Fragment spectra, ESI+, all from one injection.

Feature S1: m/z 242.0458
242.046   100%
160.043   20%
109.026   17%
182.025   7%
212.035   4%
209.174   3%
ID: Ion C8H13NNaO4S+, likely [M+Na]+ of C8H13NO4S; structure open. (p = 0.79). tR 1.4 min.
Fragment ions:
242.046: C8H13NNaO4S+ (precursor)
212.035: C7H11NNaO3S+ (loss of CH2O)
182.025: C6H9NNaO2S+ (loss of C2H4O2)
160.043: C6H10NO2S+ (loss of C2H3NaO2)
109.026: C4H6NaO2+ (loss of C4H7NO2S)
Ranked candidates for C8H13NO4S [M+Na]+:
CSN1C(=O)C(C(C)O)C1OC(C)=O (15%)
something else (85%)

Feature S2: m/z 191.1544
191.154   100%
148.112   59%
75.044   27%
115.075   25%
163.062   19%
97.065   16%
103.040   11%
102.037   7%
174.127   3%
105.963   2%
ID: Ion C12H19N2+, likely [M+H]+ of C12H18N2; structure open. tR 1.5 min.

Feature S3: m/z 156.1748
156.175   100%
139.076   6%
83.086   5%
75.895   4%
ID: Ion formula C10H22N+; adduct and structure open. tR 1.5 min.

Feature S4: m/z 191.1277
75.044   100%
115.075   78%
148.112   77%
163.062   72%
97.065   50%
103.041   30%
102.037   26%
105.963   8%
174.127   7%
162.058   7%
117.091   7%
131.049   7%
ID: Ion C9H19O4+, likely [M+H]+ of C9H18O4; structure open. (p = 0.78). tR 1.6 min.
Fragment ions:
117.091: C6H13O2+ (loss of C3H6O2)
115.075: C6H11O2+ (loss of C3H8O2)
97.065: C6H9O+ (loss of C3H10O3)
75.044: C3H7O2+ (loss of C6H12O2)
Ranked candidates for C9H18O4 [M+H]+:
1-[(2,2-dimethyl-1,3-dioxolan-4-yl)methoxy]propan-2-ol, CC(O)COCC1COC(C)(C)O1 (12%)
4-[(4S)-2,2-dimethyl-1,3-dioxolan-4-yl]butane-1,2-diol, CC1(C)OCC(CCC(O)CO)O1 (4%)
something else (84%)

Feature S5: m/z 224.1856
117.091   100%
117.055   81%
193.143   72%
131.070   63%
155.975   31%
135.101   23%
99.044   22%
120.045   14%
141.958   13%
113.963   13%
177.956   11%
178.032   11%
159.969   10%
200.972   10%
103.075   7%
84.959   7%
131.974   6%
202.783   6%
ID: Ion formula probably C10H26NO4+. (p = 0.64). tR 1.8 min.
Fragment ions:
193.143: C9H21O4+ (loss of CH5N)
135.101: C6H15O3+ (loss of C4H11NO)
117.091: C6H13O2+ (loss of C4H13NO2)
117.055: C5H9O3+ (loss of C5H17NO)
103.075: C5H11O2+ (loss of C5H15NO2)
99.044: C5H7O2+ (loss of C5H19NO2)

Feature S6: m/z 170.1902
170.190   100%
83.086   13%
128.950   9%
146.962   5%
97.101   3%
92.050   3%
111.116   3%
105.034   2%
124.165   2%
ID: Ion formula C11H24N+; adduct and structure open. tR 1.8 min.

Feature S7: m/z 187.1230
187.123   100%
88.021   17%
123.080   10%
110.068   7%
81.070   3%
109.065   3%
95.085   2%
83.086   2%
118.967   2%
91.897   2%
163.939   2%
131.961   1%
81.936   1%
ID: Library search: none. No formula scored well. By mass alone: 95.085 C7H11+, 83.086 C6H11+, 81.070 C6H9+. tR 2.0 min.

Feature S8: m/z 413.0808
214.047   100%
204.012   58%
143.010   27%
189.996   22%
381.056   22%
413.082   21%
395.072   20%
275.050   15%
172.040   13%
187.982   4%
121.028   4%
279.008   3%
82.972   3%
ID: Ion C15H22N2NaO6S2+, likely [M+Na]+ of C15H22N2O6S2; structure open. Another ion of the same compound would help confirm this. (p = 0.83). tR 2.0 min.
Fragment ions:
413.082: C15H22N2NaO6S2+ (precursor)
395.072: C15H20N2NaO5S2+ (loss of H2O)
275.050: C8H16N2NaO3S2+ (loss of C7H6O3)
214.047: C10H9NNaO3+ (loss of C5H13NO3S2)
204.012: C5H11NNaO2S2+
187.982: C4H7NNaO2S2+
143.010: C7H4NaO2+

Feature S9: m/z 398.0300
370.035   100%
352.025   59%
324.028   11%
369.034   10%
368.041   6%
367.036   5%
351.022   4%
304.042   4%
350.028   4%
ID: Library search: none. Ranked ion formulas (unconfirmed): C14H14N3O7P2+ 0.22; C10H12N3O14+ 0.20; C17H13NNaO7S+ 0.14. Mass differences fit CO to 370.035, CH2O2 to 352.025. tR 2.1 min.

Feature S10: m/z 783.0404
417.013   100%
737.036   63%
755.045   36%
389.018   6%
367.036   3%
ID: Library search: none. No formula scored well. Mass differences fit CO to 755.045, CH2O2 to 737.036. tR 2.1 min.

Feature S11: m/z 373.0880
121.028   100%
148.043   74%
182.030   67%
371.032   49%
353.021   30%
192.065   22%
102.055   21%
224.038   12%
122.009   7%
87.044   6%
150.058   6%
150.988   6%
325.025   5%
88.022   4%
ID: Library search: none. Ranked ion formulas (unconfirmed): C15H21N2O5S2+ 0.24. By mass alone: 102.055 C4H8NO2+, 87.044 C4H7O2+. tR 2.3 min.

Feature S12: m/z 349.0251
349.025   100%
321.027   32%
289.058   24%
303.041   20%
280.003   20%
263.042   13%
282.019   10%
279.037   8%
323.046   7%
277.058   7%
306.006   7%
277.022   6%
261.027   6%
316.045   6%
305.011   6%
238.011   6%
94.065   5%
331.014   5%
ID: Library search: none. No formula scored well. Mass differences fit H2O to 331.014. By mass alone: 94.065 C6H8N+. tR 2.3 min.

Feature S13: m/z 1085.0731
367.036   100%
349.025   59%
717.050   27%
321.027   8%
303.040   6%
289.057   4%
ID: Ion formula probably C48H29O30+. tR 2.3 min.

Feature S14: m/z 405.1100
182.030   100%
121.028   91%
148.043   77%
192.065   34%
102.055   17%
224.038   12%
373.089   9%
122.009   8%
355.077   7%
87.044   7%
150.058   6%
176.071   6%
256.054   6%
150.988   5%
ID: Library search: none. No formula scored well. By mass alone: 102.055 C4H8NO2+, 87.044 C4H7O2+. tR 2.4 min.

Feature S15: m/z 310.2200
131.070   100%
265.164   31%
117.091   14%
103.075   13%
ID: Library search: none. No formula scored well. By mass alone: 103.075 C5H11O2+. tR 2.4 min.

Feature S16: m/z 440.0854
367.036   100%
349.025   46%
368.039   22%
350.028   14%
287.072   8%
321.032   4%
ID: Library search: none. Ranked ion formulas (unconfirmed): C22H15N3NaO6+ 0.11. tR 2.5 min.

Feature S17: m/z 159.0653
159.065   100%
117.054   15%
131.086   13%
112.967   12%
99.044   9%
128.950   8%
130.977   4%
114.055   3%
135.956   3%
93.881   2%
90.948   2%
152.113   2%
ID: Ion C7H11O4+, likely [M+H]+ of C7H10O4; structure open. tR 2.5 min.

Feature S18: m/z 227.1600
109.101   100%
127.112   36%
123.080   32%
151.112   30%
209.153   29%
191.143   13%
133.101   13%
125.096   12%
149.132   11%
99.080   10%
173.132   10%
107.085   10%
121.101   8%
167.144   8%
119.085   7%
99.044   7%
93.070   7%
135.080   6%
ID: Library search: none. No formula scored well. tR 2.5 min.

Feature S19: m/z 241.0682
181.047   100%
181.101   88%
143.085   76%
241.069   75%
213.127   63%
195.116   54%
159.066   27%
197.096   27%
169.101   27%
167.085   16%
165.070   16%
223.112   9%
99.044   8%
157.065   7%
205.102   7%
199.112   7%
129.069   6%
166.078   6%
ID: [M+Na]+ of C9H14O6; a weak lead is triacetin, CC(=O)OCC(COC(C)=O)OC(C)=O or something close to it. Much of the strong signal is not assigned to this ion. tR 2.5 min.

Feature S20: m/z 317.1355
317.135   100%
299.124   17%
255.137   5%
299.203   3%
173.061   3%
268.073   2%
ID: Ion C16H22NaO5+, likely [M+Na]+ of C16H22O5; structure open. (p = 0.79). tR 2.6 min.
Fragment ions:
317.135: C16H22NaO5+ (precursor)
299.124: C16H20NaO4+ (loss of H2O)

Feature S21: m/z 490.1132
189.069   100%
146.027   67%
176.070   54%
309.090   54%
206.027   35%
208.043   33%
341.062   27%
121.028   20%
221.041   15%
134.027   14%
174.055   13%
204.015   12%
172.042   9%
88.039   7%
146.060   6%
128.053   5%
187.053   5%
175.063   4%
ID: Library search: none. Ranked ion formulas (unconfirmed): C18H24N3O11S+ 0.08. By mass alone: 146.060 C9H8NO+, 88.039 C3H6NO2+. tR 2.7 min.

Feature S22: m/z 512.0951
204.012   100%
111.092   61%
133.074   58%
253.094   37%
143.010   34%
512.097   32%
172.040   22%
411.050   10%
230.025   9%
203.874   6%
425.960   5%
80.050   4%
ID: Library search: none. Ranked ion formulas (unconfirmed): C15H24N5O11P2+ 0.08. By mass alone: 111.092 C6H11N2+. tR 2.7 min.

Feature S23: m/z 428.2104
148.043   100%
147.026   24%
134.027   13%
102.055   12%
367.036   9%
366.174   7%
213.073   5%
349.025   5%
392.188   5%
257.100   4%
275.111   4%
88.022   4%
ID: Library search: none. Ranked ion formulas (unconfirmed): C21H34NO6S+ 0.87. The first would be C21H33NO6S as [M+H]+. Under C21H34NO6S+: main product ions: 392.188 C21H30NO4S+, 366.174 C19H28NO4S+, 213.073 C14H13S+, 148.043 C5H10NO2S+, 147.026 C9H7S+, 134.027 C4H8NO2S+, 102.055 C4H8NO2+. tR 2.8 min.

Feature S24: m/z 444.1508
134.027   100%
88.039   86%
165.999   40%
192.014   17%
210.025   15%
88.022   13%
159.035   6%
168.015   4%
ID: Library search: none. Ranked ion formulas (unconfirmed): C20H30NO6S2+ 0.83. Under C20H30NO6S2+: assigned ions: 210.025 C6H12NO3S2+, 192.014 C6H10NO2S2+, 168.015 C4H10NO2S2+, 165.999 C4H8NO2S2+, 134.027 C4H8NO2S+, 88.039 C3H6NO2+, 88.022 C3H6NS+. tR 2.8 min.

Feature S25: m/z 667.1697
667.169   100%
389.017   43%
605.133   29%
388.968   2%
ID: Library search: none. Ranked ion formulas (unconfirmed): C24H36NaO20+ 0.45. tR 2.9 min.

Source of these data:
Sample origin: Pseudomonas
MS platform: Q Exactive
Fraction: 16
Study: Fractions Pseudomonas
